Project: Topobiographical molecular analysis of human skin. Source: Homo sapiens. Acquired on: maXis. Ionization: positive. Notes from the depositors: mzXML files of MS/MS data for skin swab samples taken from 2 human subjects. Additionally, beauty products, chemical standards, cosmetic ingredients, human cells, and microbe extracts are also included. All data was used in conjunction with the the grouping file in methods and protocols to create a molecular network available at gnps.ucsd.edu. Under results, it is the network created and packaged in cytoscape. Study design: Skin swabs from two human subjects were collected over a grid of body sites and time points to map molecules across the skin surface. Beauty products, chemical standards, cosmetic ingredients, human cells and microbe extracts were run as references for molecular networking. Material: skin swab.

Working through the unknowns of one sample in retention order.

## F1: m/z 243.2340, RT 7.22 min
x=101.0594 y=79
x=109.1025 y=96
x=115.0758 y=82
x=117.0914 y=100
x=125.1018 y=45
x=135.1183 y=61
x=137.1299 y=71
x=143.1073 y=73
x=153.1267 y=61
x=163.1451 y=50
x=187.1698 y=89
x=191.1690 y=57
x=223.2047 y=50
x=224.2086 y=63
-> Composition C15H31O2+; not identified further. A better scan would help confirm this.

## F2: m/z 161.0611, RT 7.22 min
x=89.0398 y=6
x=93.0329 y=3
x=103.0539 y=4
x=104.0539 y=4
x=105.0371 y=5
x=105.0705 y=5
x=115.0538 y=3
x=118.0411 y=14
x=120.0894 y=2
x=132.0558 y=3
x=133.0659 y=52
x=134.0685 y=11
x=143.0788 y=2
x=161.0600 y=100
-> Tentatively 4-Methoxycinnamic acid, COc1ccc(C=CC(=O)O)cc1 or a related isomer (C10H10O3, [M+H-H2O]+). A better scan would help confirm this. Confidence 0.66.
Fragment ions: 89.0398 = C7H5+ (loss of C3H4O2); 93.0329 = C6H5O+ (loss of C4H4O); 103.0539 = C8H7+ (loss of C2H2O2); 105.0705 = C8H9+ (loss of C2O2); 115.0538 = C9H7+ (loss of CH2O2); 133.0659 = C9H9O+ (loss of CO); 161.0600 = C10H9O2+ (precursor)

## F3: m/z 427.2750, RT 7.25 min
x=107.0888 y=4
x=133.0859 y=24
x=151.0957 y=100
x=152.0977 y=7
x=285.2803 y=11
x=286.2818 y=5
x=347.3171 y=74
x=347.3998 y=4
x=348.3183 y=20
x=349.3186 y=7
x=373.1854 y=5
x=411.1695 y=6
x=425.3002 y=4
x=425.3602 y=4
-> Likely 2-[2-(2-tetradecoxyethoxy)ethoxy]ethyl hydrogen sulfate, CCCCCCCCCCCCCCOCCOCCOCCOS(=O)(=O)O or a close isomer (C20H42O7S, [M+H]+). Confidence 0.71.
Ranked candidates for C20H42O7S [M+H]+: 2-[2-(2-tetradecoxyethoxy)ethoxy]ethyl hydrogen sulfate, CCCCCCCCCCCCCCOCCOCCOCCOS(=O)(=O)O: 0.71; something else: 0.29
Fragment ions: 133.0859 = C6H13O3+; 151.0957 = C6H15O4+; 285.2803 = C18H37O2+; 347.3171 = C20H43O4+ (loss of SO3)

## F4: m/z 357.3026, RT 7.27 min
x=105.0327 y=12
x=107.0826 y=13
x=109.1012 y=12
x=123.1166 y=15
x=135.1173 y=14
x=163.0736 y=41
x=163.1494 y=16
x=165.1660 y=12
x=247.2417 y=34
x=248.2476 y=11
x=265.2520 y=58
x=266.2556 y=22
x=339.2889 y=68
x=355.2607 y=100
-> Best ion formula, uncertain: C21H41O4+. Confidence 0.84.
Fragment ions: 105.0327 = C7H5O+; 109.1012 = C8H13+; 123.1166 = C9H15+; 135.1173 = C10H15+; 247.2417 = C18H31+; 265.2520 = C18H33O+ (loss of C3H8O3); 339.2889 = C21H39O3+ (loss of H2O)

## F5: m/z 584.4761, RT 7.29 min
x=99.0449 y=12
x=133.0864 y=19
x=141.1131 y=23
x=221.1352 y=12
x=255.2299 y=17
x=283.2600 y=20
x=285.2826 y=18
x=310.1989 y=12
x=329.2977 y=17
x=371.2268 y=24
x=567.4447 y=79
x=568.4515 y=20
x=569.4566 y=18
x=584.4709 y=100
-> Best ion formula, uncertain: C30H66NO9+. Likely class: Organooxygen compounds. A better scan would help confirm this. Confidence 0.87.
Fragment ions: 99.0449 = C5H7O2+; 133.0864 = C6H13O3+; 221.1352 = C10H21O5+; 255.2299 = C16H31O2+; 283.2600 = C18H35O2+; 310.1989 = C17H28NO4+; 371.2268 = C16H35O9+; 567.4447 = C30H63O9+ (loss of NH3); 584.4709 = C30H66NO9+ (precursor)

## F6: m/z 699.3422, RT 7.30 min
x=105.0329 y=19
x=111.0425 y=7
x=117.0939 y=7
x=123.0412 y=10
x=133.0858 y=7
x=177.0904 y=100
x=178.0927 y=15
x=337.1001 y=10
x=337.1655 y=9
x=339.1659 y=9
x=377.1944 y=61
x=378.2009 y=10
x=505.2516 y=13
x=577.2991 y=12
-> Best ion formula, uncertain: C38H51O12+. Another ion of the same compound would help confirm this. Confidence 0.60.
Fragment ions: 105.0329 = C7H5O+; 111.0425 = C6H7O2+; 133.0858 = C6H13O3+; 177.0904 = C11H13O2+; 337.1655 = C18H25O6+; 339.1659 = C14H27O9+; 377.1944 = C21H29O6+; 505.2516 = C31H37O6+; 577.2991 = C31H45O10+

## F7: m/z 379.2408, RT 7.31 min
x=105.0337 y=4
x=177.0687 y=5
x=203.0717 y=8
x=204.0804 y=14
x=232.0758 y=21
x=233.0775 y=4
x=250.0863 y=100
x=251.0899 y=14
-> [M+NH4]+ of C24H27NO2, probably Octocrylene, CCCCC(CC)COC(=O)C(C#N)=C(c1ccccc1)c1ccccc1. Confidence 0.78.
Ranked candidates for C24H27NO2 [M+NH4]+: Octocrylene, CCCCC(CC)COC(=O)C(C#N)=C(c1ccccc1)c1ccccc1: 0.78; octan-2-yl 2-cyano-3,3-diphenylprop-2-enoate, CCCCCCC(C)OC(=O)C(C#N)=C(c1ccccc1)c1ccccc1: 0.04; something else: 0.18
Fragment ions: 177.0687 = C14H9+; 204.0804 = C15H10N+ from *C(C#N)=C(c1ccccc1)c1ccccc1; 250.0863 = C16H12NO2+ from *OC(=O)C(C#N)=C(c1ccccc1)c1ccccc1

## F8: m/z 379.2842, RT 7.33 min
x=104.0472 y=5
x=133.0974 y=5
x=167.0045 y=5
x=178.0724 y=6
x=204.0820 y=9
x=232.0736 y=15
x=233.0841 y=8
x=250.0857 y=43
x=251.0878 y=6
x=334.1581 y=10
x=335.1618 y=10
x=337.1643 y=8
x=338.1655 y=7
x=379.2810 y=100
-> Composition C21H40NaO4+; not identified further. Another ion of the same compound would help confirm this.
